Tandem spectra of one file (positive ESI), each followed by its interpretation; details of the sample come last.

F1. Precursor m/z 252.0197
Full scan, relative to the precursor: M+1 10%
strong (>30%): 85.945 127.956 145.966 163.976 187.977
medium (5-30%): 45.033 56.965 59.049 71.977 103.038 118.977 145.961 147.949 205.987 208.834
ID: Likely inorganic or metal-containing ion. Retention time: 718 s. Collision energy 35.

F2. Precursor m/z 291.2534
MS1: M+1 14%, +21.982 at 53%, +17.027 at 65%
strong (>30%): 57.070 [C4H9+] 89.059
medium (5-30%): 71.085 [C5H11+] 77.073 85.101 [C6H13+] 98.992 127.852 133.086 140.942 145.972 151.096 [C6H15O4+] 181.185 269.929
ID: [M+H]+ of C16H34O4; probably 2-[2-(2-decoxyethoxy)ethoxy]ethanol, CCCCCCCCCCOCCOCCOCCO or a near isomer. Class: Organooxygen compounds. Retention time: 714 s. Collision energy 35.
Candidates for C16H34O4 [M+H]+, with the chance of each: 2-[2-(2-decoxyethoxy)ethoxy]ethanol, CCCCCCCCCCOCCOCCOCCO 72% | none of these 28%

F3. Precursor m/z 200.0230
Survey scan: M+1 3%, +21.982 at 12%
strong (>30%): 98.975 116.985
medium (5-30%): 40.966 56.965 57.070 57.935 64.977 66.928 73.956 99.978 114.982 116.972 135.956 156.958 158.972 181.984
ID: Likely inorganic or metal-containing ion. Retention time: 715 s. Collision energy 35.

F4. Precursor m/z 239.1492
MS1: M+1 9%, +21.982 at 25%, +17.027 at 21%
strong (>30%): 45.033 [C2H5O+] 89.059 [C4H9O2+]
medium (5-30%): 133.085 [C6H13O3+]
weak (<5%): 67.054 105.033 116.972 117.095 132.958 145.823 155.974 157.974
ID: [M+H]+ of C10H22O6; probably pentaethylene glycol, OCCOCCOCCOCCOCCO or a near isomer. Class: Organooxygen compounds. Retention time: 716 s. Collision energy 35.
Candidates for C10H22O6 [M+H]+, with the chance of each: pentaethylene glycol, OCCOCCOCCOCCOCCO 49% | none of these 51%

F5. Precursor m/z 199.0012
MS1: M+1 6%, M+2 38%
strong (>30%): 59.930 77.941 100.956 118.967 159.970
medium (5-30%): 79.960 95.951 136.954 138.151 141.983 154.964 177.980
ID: Likely inorganic or metal-containing ion. Retention time: 715 s. Collision energy 35.

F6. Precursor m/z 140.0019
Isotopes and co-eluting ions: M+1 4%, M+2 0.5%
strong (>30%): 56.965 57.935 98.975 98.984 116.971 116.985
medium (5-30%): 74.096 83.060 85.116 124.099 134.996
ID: Likely inorganic or metal-containing ion. Retention time: 718 s. Collision energy 35.

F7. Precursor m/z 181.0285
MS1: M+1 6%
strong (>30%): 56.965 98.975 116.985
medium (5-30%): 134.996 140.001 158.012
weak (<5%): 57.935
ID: Likely inorganic or metal-containing ion. Retention time: 716 s. Collision energy 35.

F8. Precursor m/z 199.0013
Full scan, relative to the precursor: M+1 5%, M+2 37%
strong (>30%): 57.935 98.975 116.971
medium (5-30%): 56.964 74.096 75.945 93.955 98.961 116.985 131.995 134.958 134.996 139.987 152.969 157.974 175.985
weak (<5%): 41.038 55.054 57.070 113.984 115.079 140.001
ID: Likely inorganic or metal-containing ion. Retention time: 714 s. Collision energy 35.

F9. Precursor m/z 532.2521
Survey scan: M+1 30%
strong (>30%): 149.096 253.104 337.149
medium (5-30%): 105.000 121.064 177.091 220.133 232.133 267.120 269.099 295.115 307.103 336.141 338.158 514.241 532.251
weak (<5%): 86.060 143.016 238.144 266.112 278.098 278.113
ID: Low-mass fragments fit 149.096 C10H13O+, 121.064 C8H9O+. Retention time: 717 s. Collision energy 35.

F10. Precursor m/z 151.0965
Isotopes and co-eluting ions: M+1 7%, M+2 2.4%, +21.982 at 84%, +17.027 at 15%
strong (>30%): 45.033 [C2H5O+]
medium (5-30%): 42.034 89.060 [C4H9O2+ (piece *CCOCCO)]
ID: [M+H]+ of C6H14O4, probably Triethylene glycol, OCCOCCOCCO. Class: Organooxygen compounds. Retention time: 717 s. Collision energy 35.
Candidates for C6H14O4 [M+H]+, with the chance of each: Triethylene glycol, OCCOCCOCCO 77% | none of these 23%

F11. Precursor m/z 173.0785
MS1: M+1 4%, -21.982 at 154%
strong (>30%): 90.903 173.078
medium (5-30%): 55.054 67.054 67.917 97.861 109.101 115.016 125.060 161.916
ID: Ion formula probably C6H14NaO4+. A better scan would help confirm this. Retention time: 717 s. Collision energy 35.

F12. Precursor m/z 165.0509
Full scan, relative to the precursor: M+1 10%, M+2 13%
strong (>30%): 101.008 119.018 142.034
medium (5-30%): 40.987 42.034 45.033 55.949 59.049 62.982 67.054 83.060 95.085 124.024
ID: Likely magnesium adduct ion: MgC6H9N2O2+. Retention time: 715 s. Collision energy 35.

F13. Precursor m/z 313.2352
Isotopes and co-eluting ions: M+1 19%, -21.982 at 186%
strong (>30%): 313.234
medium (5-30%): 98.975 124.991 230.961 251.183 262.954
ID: Ion formula C16H34NaO4+; adduct and structure open. This ion alone may not settle the call. Retention time: 716 s. Collision energy 35.

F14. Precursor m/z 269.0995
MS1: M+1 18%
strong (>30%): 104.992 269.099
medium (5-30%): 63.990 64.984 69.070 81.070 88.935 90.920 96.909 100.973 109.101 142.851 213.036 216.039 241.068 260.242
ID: Ion formula C17H17OS+; adduct and structure open. A better scan would help confirm this. Some main peaks are unassigned, so the spectrum may be mixed. Retention time: 718 s. Collision energy 35.

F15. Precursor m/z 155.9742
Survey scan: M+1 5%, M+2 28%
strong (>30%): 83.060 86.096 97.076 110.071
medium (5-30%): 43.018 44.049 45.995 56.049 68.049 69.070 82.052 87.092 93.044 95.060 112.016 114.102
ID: Not annotated. Retention time: 715 s. Collision energy 35.

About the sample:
Organism or sample type: Homo sapiens
Mass spectrometer: Thermo Orbitrap Fusion Lumos Tribrid
This injection: method: HILIC positive; time: day 28 after CAR T infusion; clinical group: leukemia, long-term responder to CD19 CAR T therapy; treatment: CD19 CAR T cell therapy; material: bone marrow serum; sample source: Bone marrow serum
Dataset: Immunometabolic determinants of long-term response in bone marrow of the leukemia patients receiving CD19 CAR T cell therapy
